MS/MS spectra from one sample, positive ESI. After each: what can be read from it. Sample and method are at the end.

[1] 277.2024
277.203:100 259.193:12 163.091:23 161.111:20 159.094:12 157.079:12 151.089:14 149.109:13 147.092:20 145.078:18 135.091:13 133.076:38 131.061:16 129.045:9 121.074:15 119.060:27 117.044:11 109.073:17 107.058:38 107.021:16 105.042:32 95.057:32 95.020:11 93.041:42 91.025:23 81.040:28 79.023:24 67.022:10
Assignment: Low-mass fragments fit 133.076 C8H9N2+, 131.061 C8H7N2+, 119.060 C7H7N2+. Eluted at 4.5 min.

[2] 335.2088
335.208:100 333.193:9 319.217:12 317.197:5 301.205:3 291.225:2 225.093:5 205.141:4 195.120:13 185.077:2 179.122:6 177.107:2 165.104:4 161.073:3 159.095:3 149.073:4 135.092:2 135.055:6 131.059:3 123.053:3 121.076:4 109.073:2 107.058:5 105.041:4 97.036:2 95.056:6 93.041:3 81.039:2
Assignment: Precursor loses H2O to 317.197. Low-mass fragments fit 135.092 C8H11N2+, 121.076 C7H9N2+. Eluted at 4.5 min.

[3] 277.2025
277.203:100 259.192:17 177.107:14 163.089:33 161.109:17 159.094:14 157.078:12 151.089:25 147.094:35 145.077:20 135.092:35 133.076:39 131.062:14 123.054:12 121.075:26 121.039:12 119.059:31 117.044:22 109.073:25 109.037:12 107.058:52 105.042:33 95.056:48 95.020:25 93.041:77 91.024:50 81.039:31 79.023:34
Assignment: Precursor loses H2O to 259.192. Low-mass fragments fit 133.076 C8H9N2+, 117.044 C7H5N2+. Eluted at 4.5 min.

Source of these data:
Source: Clitocybe fragrans
Acquired on: impact HD
Study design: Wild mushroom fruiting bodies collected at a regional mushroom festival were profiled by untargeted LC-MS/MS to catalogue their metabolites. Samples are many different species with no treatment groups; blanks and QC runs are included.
Sample: material: mushroom fruiting body tissue; extract: methanol; setting: wild collected, mushroom festival, rural
Project: Mount Pisgah Mushrooms 2019 Samples
